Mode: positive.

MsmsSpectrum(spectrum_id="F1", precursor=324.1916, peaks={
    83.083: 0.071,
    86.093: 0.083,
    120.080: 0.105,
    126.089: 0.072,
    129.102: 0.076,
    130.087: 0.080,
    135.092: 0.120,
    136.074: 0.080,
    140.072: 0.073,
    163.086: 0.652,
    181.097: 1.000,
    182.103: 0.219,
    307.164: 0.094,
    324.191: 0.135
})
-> Ion formula probably C16H26N3O4+. A better scan would help confirm this. RT 143 s.

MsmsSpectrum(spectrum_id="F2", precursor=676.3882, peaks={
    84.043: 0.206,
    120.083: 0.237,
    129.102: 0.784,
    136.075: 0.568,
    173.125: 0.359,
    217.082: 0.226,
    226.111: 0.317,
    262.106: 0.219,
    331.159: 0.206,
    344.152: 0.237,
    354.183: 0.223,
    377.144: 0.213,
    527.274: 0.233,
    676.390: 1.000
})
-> Low-mass fragments fit 136.075 C8H10NO+, 84.043 C4H6NO+. RT 143 s.

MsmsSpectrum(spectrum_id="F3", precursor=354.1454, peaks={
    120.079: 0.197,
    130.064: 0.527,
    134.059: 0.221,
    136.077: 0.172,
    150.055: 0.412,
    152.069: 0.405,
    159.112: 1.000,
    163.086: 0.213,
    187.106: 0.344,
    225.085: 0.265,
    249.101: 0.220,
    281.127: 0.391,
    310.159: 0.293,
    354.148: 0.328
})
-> Ion formula probably C19H20N3O4+. A better scan would help confirm this. RT 145 s.

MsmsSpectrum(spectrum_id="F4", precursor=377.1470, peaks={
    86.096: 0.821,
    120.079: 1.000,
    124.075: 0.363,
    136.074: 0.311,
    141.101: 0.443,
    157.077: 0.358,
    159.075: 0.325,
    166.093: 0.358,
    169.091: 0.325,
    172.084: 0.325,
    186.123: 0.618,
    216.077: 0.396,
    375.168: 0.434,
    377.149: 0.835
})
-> Low-mass fragments fit 159.075 C6H11N2O3+, 124.075 C7H10NO+, 86.096 C5H12N+. RT 145 s.

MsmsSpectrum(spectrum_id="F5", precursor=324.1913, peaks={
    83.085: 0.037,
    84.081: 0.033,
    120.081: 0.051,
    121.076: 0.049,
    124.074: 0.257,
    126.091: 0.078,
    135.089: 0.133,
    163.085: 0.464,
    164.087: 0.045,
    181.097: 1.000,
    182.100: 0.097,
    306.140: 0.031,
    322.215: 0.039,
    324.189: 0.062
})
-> Ion C16H26N3O4+, likely [M+H]+ of C16H25N3O4; structure open. A better scan would help confirm this. RT 147 s.
Annotated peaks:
324.189: C16H26N3O4+ precursor
181.097: C9H13N2O2+
163.085: C9H11N2O+
126.091: C7H12NO+
124.074: C7H10NO+

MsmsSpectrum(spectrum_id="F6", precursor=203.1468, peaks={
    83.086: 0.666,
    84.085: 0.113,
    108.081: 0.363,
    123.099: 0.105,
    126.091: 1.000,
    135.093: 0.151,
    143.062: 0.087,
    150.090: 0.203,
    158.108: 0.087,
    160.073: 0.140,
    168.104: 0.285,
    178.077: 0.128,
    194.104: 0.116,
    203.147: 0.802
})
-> No annotation. RT 149 s.

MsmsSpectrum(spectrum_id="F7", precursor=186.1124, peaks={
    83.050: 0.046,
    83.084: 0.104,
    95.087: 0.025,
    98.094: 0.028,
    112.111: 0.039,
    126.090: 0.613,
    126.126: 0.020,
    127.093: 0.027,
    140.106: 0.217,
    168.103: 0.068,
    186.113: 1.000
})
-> Ion C9H16NO3+, likely [M+H]+ of C9H15NO3; structure open. A better scan would help confirm this. RT 149 s.
Annotated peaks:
186.113: C9H16NO3+ precursor
140.106: C8H14NO+
126.090: C7H12NO+
112.111: C7H14N+
83.084: C6H11+

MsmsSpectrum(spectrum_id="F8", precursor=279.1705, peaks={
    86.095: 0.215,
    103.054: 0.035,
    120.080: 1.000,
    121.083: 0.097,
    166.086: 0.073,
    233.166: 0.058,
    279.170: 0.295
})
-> Tentatively H-Phe-Leu-OH, CC(C)CC(NC(=O)C(N)Cc1ccccc1)C(=O)O or a related isomer (C15H22N2O3, [M+H]+). Likely class: Carboxylic acids and derivatives. RT 149 s.
Annotated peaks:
279.170: C15H23N2O3+ precursor
166.086: C9H12NO2+
120.080: C8H10N+
86.095: C5H12N+

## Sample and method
Source: Homo sapiens
Mass spectrometer: maXis
Study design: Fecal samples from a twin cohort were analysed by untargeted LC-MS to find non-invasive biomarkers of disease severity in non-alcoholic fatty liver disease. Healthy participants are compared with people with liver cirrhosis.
Method: reverse phase C18, ESI positive, maXis II
Material: feces
Extract: methanol-water (1:1)
Clinical group: healthy
Study: twin study
Tags: fecal, NAFLD, twins
